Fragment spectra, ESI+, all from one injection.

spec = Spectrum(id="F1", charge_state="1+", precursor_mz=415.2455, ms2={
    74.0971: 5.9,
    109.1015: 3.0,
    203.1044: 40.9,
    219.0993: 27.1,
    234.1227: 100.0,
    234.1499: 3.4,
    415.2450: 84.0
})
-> Tentative composition C23H36NaO5+. A better scan would help confirm this. Elutes at 10.1 min.
Fragment ions: m/z 415.2450 precursor; m/z 219.0993 C11H16NaO3+; m/z 203.1044 C11H16NaO2+

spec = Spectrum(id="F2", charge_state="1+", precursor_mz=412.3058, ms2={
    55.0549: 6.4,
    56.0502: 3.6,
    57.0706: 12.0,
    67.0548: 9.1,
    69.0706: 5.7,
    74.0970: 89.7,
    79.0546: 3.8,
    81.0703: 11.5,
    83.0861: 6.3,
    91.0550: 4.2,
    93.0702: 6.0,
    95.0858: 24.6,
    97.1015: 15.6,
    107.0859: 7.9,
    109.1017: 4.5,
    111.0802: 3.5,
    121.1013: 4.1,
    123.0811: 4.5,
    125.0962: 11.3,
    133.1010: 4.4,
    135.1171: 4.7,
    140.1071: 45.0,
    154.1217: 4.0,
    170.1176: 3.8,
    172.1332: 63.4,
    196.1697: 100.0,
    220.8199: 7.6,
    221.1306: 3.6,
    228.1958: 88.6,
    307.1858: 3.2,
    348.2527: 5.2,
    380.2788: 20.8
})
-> Ion C23H42NO5+, likely [M+H]+ of C23H41NO5; structure open. Elutes at 10.2 min.
Fragment ions: m/z 228.1958 C13H26NO2+; m/z 196.1697 C12H22NO+; m/z 172.1332 C9H18NO2+; m/z 140.1071 C8H14NO+; m/z 135.1171 C10H15+; m/z 133.1010 C10H13+; m/z 125.0962 C8H13O+; m/z 123.0811 C8H11O+; m/z 121.1013 C9H13+; m/z 109.1017 C8H13+; m/z 107.0859 C8H11+; m/z 97.1015 C7H13+; m/z 95.0858 C7H11+; m/z 93.0702 C7H9+; m/z 91.0550 C7H7+; m/z 83.0861 C6H11+; m/z 81.0703 C6H9+; m/z 74.0970 C4H12N+; m/z 69.0706 C5H9+; m/z 67.0548 C5H7+; m/z 57.0706 C4H9+; m/z 55.0549 C4H7+

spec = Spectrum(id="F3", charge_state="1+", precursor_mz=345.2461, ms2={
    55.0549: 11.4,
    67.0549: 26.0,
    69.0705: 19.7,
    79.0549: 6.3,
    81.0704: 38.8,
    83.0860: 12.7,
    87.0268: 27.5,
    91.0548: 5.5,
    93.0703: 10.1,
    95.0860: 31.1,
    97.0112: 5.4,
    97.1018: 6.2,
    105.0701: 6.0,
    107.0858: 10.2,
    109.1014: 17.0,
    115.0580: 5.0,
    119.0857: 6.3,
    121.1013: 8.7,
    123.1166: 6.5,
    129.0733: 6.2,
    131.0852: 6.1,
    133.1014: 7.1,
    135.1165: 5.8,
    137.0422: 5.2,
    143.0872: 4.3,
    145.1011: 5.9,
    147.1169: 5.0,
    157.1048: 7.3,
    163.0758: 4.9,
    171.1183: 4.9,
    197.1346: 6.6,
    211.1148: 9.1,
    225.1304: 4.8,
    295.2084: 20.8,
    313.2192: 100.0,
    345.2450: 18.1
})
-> By mass alone: 133.1014 C10H13+, 121.1013 C9H13+, 119.0857 C9H11+, 109.1014 C8H13+, 107.0858 C8H11+, 105.0701 C8H9+, 97.1018 C7H13+, 95.0860 C7H11+, 93.0703 C7H9+, 91.0548 C7H7+, 83.0860 C6H11+, 81.0704 C6H9+, 79.0549 C6H7+, 69.0705 C5H9+, 67.0549 C5H7+. No formula scored well. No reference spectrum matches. Elutes at 10.2 min.

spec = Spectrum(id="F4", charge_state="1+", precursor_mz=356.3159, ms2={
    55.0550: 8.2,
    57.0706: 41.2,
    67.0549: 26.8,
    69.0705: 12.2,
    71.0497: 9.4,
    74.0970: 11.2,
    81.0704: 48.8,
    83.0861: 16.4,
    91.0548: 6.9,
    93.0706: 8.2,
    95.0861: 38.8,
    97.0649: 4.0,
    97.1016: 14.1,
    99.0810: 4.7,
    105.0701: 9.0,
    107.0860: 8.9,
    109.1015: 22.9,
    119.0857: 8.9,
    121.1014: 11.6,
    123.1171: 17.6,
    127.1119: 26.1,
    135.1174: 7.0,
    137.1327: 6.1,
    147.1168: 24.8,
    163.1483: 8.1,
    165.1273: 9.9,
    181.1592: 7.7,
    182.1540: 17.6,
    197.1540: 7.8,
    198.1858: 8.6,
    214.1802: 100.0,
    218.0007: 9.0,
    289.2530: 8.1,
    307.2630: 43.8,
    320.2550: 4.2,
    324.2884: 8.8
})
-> By mass alone: 147.1168 C11H15+, 137.1327 C10H17+, 135.1174 C10H15+, 127.1119 C8H15O+, 123.1171 C9H15+, 121.1014 C9H13+, 119.0857 C9H11+, 109.1015 C8H13+, 107.0860 C8H11+, 105.0701 C8H9+, 97.1016 C7H13+, 95.0861 C7H11+, 93.0706 C7H9+, 91.0548 C7H7+, 83.0861 C6H11+, 81.0704 C6H9+, 74.0970 C4H12N+, 71.0497 C4H7O+, 69.0705 C5H9+, 67.0549 C5H7+. No formula scored well. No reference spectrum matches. Elutes at 10.2 min.

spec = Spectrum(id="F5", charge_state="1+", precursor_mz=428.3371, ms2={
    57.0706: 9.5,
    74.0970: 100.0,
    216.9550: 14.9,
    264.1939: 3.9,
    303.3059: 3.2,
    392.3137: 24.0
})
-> Tentative composition C24H46NO5+. Elutes at 10.3 min.
Fragment ions: m/z 74.0970 C4H12N+; m/z 57.0706 C4H9+

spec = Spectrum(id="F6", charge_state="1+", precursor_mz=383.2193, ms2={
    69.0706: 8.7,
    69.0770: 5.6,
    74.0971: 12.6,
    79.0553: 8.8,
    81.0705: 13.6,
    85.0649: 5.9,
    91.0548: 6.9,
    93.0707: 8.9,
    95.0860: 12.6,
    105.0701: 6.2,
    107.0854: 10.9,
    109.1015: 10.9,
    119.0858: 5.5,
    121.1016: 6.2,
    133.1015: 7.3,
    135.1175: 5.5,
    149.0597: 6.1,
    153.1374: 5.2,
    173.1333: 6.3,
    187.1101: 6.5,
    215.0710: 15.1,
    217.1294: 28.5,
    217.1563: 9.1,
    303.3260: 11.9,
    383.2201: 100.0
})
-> Tentative composition C22H32NaO4+. Elutes at 10.3 min.
Fragment ions: m/z 383.2201 precursor; m/z 217.1563 C13H22NaO+; m/z 215.0710 C13H11O3+; m/z 187.1101 C11H16NaO+; m/z 173.1333 C13H17+; m/z 149.0597 C9H9O2+; m/z 135.1175 C10H15+; m/z 133.1015 C10H13+; m/z 121.1016 C9H13+; m/z 119.0858 C9H11+; m/z 109.1015 C8H13+; m/z 107.0854 C8H11+; m/z 105.0701 C8H9+; m/z 95.0860 C7H11+; m/z 93.0707 C7H9+; m/z 91.0548 C7H7+; m/z 85.0649 C5H9O+; m/z 81.0705 C6H9+; m/z 79.0553 C6H7+; m/z 69.0706 C5H9+

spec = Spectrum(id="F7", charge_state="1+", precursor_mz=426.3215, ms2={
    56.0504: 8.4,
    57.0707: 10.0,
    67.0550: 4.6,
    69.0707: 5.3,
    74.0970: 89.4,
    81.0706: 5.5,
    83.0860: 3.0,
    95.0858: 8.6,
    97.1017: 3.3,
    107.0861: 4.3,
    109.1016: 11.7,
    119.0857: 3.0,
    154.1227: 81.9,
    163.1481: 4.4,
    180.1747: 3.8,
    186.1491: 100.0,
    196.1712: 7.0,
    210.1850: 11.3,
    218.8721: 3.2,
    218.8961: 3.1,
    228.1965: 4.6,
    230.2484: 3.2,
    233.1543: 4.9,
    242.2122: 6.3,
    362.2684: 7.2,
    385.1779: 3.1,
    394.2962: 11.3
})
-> Ion C24H44NO5+, likely [M+H]+ of C24H43NO5; structure open. Elutes at 10.3 min.
Fragment ions: m/z 394.2962 C23H40NO4+ loss of CH4O; m/z 242.2122 C14H28NO2+; m/z 233.1543 C15H21O2+; m/z 228.1965 C13H26NO2+; m/z 210.1850 C13H24NO+; m/z 186.1491 C10H20NO2+; m/z 163.1481 C12H19+; m/z 154.1227 C9H16NO+; m/z 109.1016 C8H13+; m/z 107.0861 C8H11+; m/z 95.0858 C7H11+; m/z 81.0706 C6H9+; m/z 74.0970 C4H12N+; m/z 69.0707 C5H9+; m/z 67.0550 C5H7+; m/z 57.0707 C4H9+; m/z 56.0504 C3H6N+

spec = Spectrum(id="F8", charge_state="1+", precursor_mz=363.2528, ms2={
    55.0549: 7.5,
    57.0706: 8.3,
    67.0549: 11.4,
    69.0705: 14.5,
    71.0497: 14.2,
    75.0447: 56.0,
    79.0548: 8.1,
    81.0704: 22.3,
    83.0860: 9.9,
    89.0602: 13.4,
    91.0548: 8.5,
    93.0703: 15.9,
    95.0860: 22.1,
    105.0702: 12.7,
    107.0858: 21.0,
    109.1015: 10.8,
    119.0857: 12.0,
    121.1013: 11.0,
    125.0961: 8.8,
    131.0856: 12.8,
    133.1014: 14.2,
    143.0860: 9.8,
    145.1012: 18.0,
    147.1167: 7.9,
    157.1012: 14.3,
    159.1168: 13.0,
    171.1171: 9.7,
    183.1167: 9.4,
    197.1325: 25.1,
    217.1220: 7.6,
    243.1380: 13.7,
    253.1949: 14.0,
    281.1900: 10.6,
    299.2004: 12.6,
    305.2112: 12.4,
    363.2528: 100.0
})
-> Ion C22H35O4+, likely [M+H]+ of C22H34O4; structure open. Elutes at 10.4 min.
Fragment ions: m/z 363.2528 precursor; m/z 305.2112 C19H29O3+ loss of C3H6O; m/z 281.1900 C20H25O+ loss of C2H10O3; m/z 253.1949 C19H25+; m/z 217.1220 C14H17O2+; m/z 197.1325 C15H17+; m/z 183.1167 C14H15+; m/z 171.1171 C13H15+; m/z 159.1168 C12H15+; m/z 157.1012 C12H13+; m/z 147.1167 C11H15+; m/z 145.1012 C11H13+; m/z 143.0860 C11H11+; m/z 133.1014 C10H13+; m/z 131.0856 C10H11+; m/z 125.0961 C8H13O+; m/z 121.1013 C9H13+; m/z 119.0857 C9H11+; m/z 109.1015 C8H13+; m/z 107.0858 C8H11+; m/z 105.0702 C8H9+; m/z 95.0860 C7H11+; m/z 93.0703 C7H9+; m/z 91.0548 C7H7+; m/z 83.0860 C6H11+; m/z 81.0704 C6H9+; m/z 79.0548 C6H7+; m/z 75.0447 C3H7O2+; m/z 71.0497 C4H7O+; m/z 69.0705 C5H9+; m/z 67.0549 C5H7+; m/z 57.0706 C4H9+; m/z 55.0549 C4H7+

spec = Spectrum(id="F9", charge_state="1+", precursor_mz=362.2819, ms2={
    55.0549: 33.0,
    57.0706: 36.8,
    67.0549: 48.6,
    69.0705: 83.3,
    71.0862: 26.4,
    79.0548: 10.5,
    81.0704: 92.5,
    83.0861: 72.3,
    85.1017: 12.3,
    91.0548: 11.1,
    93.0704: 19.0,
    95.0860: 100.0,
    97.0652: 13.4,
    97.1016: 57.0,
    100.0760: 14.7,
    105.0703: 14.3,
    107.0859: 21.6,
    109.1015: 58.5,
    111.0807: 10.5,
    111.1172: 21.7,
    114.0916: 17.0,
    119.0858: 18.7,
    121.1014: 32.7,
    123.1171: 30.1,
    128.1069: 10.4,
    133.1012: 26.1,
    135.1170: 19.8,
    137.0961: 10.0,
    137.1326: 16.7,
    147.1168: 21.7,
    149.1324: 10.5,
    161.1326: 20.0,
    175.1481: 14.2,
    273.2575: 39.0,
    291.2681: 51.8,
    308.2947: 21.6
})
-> By mass alone: 161.1326 C12H17+, 147.1168 C11H15+, 137.1326 C10H17+, 137.0961 C9H13O+, 135.1170 C10H15+, 133.1012 C10H13+, 123.1171 C9H15+, 121.1014 C9H13+, 119.0858 C9H11+, 114.0916 C6H12NO+, 111.1172 C8H15+, 111.0807 C7H11O+, 109.1015 C8H13+, 107.0859 C8H11+, 105.0703 C8H9+, 100.0760 C5H10NO+, 97.1016 C7H13+, 97.0652 C6H9O+, 95.0860 C7H11+, 93.0704 C7H9+, 91.0548 C7H7+, 85.1017 C6H13+, 83.0861 C6H11+, 81.0704 C6H9+, 79.0548 C6H7+, 71.0862 C5H11+, 69.0705 C5H9+, 67.0549 C5H7+. No formula scored well. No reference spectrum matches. Elutes at 10.4 min.

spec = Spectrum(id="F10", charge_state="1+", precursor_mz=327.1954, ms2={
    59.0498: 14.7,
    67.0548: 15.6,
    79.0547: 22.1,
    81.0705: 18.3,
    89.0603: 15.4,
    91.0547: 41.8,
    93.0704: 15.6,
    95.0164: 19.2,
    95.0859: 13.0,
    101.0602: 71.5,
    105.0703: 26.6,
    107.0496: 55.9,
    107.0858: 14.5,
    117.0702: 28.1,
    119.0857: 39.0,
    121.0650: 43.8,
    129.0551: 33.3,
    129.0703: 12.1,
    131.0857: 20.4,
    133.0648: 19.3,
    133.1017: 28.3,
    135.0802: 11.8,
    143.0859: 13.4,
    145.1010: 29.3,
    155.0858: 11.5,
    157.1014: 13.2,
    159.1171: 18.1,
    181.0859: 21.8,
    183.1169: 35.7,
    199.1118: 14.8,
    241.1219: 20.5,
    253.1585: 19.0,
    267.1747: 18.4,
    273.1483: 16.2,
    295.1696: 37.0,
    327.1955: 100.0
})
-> Tentative composition C21H27O3+. Elutes at 10.7 min.
Fragment ions: m/z 327.1955 precursor; m/z 295.1696 C20H23O2+ loss of CH4O; m/z 273.1483 C17H21O3+ loss of C4H6; m/z 267.1747 C19H23O+ loss of C2H4O2; m/z 253.1585 C18H21O+ loss of C3H6O2; m/z 199.1118 C14H15O+; m/z 183.1169 C14H15+; m/z 181.0859 C10H13O3+; m/z 159.1171 C12H15+; m/z 157.1014 C12H13+; m/z 155.0858 C12H11+; m/z 145.1010 C11H13+; m/z 143.0859 C11H11+; m/z 135.0802 C9H11O+; m/z 133.1017 C10H13+; m/z 133.0648 C9H9O+; m/z 131.0857 C10H11+; m/z 129.0703 C10H9+; m/z 129.0551 C6H9O3+; m/z 121.0650 C8H9O+; m/z 119.0857 C9H11+; m/z 117.0702 C9H9+; m/z 107.0858 C8H11+; m/z 107.0496 C7H7O+; m/z 105.0703 C8H9+; m/z 101.0602 C5H9O2+; m/z 95.0859 C7H11+; m/z 93.0704 C7H9+; m/z 91.0547 C7H7+; m/z 81.0705 C6H9+; m/z 79.0547 C6H7+; m/z 67.0548 C5H7+; m/z 59.0498 C3H7O+

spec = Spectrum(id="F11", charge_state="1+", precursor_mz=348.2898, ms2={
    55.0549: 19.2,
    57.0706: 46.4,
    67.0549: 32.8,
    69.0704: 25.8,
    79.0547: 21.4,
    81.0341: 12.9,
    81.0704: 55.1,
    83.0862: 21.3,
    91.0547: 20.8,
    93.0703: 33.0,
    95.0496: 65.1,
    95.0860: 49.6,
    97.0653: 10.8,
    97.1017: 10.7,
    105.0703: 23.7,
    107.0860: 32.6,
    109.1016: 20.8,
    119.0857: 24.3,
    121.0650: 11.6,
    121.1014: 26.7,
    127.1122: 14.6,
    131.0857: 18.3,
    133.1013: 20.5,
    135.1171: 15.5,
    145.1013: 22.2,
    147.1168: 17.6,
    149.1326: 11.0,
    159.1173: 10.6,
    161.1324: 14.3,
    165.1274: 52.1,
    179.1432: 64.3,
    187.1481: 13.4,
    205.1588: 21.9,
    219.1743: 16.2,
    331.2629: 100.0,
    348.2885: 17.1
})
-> Ion formula C22H38NO2+; adduct and structure open. Elutes at 10.7 min.
Fragment ions: m/z 348.2885 precursor; m/z 219.1743 C15H23O+; m/z 205.1588 C14H21O+; m/z 187.1481 C14H19+; m/z 179.1432 C12H19O+; m/z 165.1274 C11H17O+; m/z 161.1324 C12H17+; m/z 159.1173 C12H15+; m/z 149.1326 C11H17+; m/z 147.1168 C11H15+; m/z 145.1013 C11H13+; m/z 135.1171 C10H15+; m/z 133.1013 C10H13+; m/z 131.0857 C10H11+; m/z 127.1122 C8H15O+; m/z 121.1014 C9H13+; m/z 121.0650 C8H9O+; m/z 119.0857 C9H11+; m/z 109.1016 C8H13+; m/z 107.0860 C8H11+; m/z 105.0703 C8H9+; m/z 97.1017 C7H13+; m/z 97.0653 C6H9O+; m/z 95.0860 C7H11+; m/z 95.0496 C6H7O+; m/z 93.0703 C7H9+; m/z 91.0547 C7H7+; m/z 83.0862 C6H11+; m/z 81.0704 C6H9+; m/z 81.0341 C5H5O+; m/z 79.0547 C6H7+; m/z 69.0704 C5H9+; m/z 67.0549 C5H7+; m/z 57.0706 C4H9+; m/z 55.0549 C4H7+

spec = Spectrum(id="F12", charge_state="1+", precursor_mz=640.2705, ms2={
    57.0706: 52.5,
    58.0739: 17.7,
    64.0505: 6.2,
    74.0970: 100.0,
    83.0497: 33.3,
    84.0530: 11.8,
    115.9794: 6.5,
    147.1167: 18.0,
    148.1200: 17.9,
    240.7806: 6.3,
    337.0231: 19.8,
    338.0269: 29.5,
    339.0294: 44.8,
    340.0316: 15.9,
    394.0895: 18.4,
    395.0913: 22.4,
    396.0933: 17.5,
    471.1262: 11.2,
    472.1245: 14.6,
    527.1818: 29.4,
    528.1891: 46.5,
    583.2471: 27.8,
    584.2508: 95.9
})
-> By mass alone: 83.0497 C5H7O+, 74.0970 C4H12N+. No formula scored well. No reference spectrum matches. Elutes at 10.8 min.

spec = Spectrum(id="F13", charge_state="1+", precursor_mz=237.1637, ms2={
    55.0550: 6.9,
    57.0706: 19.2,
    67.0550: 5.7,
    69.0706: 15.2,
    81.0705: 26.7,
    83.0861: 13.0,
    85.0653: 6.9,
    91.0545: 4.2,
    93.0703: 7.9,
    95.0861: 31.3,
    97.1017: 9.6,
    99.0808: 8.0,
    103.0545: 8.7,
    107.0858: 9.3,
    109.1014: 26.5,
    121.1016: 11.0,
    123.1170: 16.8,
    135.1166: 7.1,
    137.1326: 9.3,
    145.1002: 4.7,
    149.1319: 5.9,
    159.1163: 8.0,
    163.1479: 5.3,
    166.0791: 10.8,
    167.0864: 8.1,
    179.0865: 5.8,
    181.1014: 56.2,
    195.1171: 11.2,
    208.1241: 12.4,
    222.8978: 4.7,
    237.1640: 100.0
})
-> Tentatively 1-(4-butan-2-ylphenyl)-2-phenylethanol, CCC(C)c1ccc(C(O)Cc2ccccc2)cc1 (C18H22O, [M+H-H2O]+). Elutes at 10.8 min.
Possible structures for C18H22O [M+H-H2O]+ (probability): 0.63 1-(4-butan-2-ylphenyl)-2-phenylethanol, CCC(C)c1ccc(C(O)Cc2ccccc2)cc1; 0.37 other
Fragment ions: m/z 237.1640 precursor; m/z 195.1171 C15H15+ loss of C3H6; m/z 181.1014 C14H13+ loss of C4H8; m/z 179.0865 C14H11+ loss of C4H10; m/z 167.0864 C13H11+ loss of C5H10; m/z 166.0791 C13H10+•; m/z 159.1163 C12H15+ loss of C6H6; m/z 149.1319 C11H17+ loss of C7H4; m/z 137.1326 C10H17+; m/z 135.1166 C10H15+; m/z 123.1170 C9H15+; m/z 121.1016 C9H13+; m/z 109.1014 C8H13+; m/z 107.0858 C8H11+; m/z 103.0545 C8H7+; m/z 97.1017 C7H13+; m/z 95.0861 C7H11+; m/z 93.0703 C7H9+; m/z 91.0545 C7H7+; m/z 83.0861 C6H11+; m/z 81.0705 C6H9+; m/z 69.0706 C5H9+; m/z 67.0550 C5H7+; m/z 57.0706 C4H9+; m/z 55.0550 C4H7+

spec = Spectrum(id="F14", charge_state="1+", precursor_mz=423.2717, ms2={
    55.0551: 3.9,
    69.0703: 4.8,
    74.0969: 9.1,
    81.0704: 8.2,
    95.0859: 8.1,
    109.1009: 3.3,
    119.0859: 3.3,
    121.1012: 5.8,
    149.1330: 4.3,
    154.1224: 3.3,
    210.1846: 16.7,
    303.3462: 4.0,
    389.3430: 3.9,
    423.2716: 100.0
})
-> By mass alone: 149.1330 C11H17+, 121.1012 C9H13+, 119.0859 C9H11+, 95.0859 C7H11+, 81.0704 C6H9+, 74.0969 C4H12N+, 69.0703 C5H9+. No formula scored well. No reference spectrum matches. Elutes at 10.8 min.

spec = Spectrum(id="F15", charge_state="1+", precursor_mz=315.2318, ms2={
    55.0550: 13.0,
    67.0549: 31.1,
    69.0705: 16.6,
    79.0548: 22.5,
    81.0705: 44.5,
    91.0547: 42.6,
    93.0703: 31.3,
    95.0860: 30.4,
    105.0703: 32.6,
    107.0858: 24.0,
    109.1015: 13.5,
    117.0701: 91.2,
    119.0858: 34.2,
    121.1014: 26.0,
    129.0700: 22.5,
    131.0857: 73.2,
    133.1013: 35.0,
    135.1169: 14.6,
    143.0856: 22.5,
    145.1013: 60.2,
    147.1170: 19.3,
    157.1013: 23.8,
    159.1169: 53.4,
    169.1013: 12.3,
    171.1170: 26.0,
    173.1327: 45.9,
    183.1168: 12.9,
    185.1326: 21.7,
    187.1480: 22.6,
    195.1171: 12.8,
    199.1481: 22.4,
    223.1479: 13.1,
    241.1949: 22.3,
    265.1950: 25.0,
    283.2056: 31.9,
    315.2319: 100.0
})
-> A weak lead: FA 20:5;O methyl ester, C21H32O3, [M+H-H2O]+. Elutes at 10.8 min.
Fragment ions: m/z 315.2319 precursor; m/z 283.2056 C20H27O+ loss of CH4O; m/z 265.1950 C20H25+ loss of CH6O2; m/z 241.1949 C18H25+ loss of C3H6O2; m/z 199.1481 C15H19+; m/z 187.1480 C14H19+; m/z 185.1326 C14H17+; m/z 183.1168 C14H15+; m/z 173.1327 C13H17+; m/z 171.1170 C13H15+; m/z 169.1013 C13H13+; m/z 159.1169 C12H15+; m/z 157.1013 C12H13+; m/z 147.1170 C11H15+; m/z 145.1013 C11H13+; m/z 143.0856 C11H11+; m/z 135.1169 C10H15+; m/z 133.1013 C10H13+; m/z 131.0857 C10H11+; m/z 129.0700 C10H9+; m/z 121.1014 C9H13+; m/z 119.0858 C9H11+; m/z 117.0701 C9H9+; m/z 109.1015 C8H13+; m/z 107.0858 C8H11+; m/z 105.0703 C8H9+; m/z 95.0860 C7H11+; m/z 93.0703 C7H9+; m/z 91.0547 C7H7+; m/z 81.0705 C6H9+; m/z 79.0548 C6H7+; m/z 69.0705 C5H9+; m/z 67.0549 C5H7+; m/z 55.0550 C4H7+

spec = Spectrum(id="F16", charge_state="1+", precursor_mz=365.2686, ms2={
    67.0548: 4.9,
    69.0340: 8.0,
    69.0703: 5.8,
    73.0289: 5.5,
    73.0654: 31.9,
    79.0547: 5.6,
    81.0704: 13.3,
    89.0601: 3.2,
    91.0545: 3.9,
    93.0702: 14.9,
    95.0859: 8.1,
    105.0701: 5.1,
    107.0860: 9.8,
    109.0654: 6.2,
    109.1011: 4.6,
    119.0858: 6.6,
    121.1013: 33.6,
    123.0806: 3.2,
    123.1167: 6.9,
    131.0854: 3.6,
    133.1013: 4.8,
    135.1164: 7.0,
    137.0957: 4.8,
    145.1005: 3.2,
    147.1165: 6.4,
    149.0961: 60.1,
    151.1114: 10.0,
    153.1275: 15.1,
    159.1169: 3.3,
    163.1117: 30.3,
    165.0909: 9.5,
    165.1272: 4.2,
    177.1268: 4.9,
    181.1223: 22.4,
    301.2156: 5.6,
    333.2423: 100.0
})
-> Ion C22H37O4+, likely [M+H]+ of C22H36O4; structure open. Elutes at 10.8 min.
Fragment ions: m/z 181.1223 C11H17O2+; m/z 165.1272 C11H17O+; m/z 165.0909 C10H13O2+; m/z 163.1117 C11H15O+; m/z 153.1275 C10H17O+; m/z 151.1114 C10H15O+; m/z 149.0961 C10H13O+; m/z 147.1165 C11H15+; m/z 137.0957 C9H13O+; m/z 135.1164 C10H15+; m/z 133.1013 C10H13+; m/z 123.1167 C9H15+; m/z 121.1013 C9H13+; m/z 119.0858 C9H11+; m/z 109.1011 C8H13+; m/z 109.0654 C7H9O+; m/z 107.0860 C8H11+; m/z 105.0701 C8H9+; m/z 95.0859 C7H11+; m/z 93.0702 C7H9+; m/z 81.0704 C6H9+; m/z 79.0547 C6H7+; m/z 73.0654 C4H9O+; m/z 73.0289 C3H5O2+; m/z 69.0703 C5H9+; m/z 69.0340 C4H5O+; m/z 67.0548 C5H7+

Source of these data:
Source given for the study: environmental samples
Acquired on: Q Exactive HF
Preparation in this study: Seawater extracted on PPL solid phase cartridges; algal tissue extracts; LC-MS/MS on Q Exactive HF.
Extract: PPL solid phase extraction
Material: seawater dissolved organic matter
Setting: kelp forest site 1
Water position: Benthos
Project: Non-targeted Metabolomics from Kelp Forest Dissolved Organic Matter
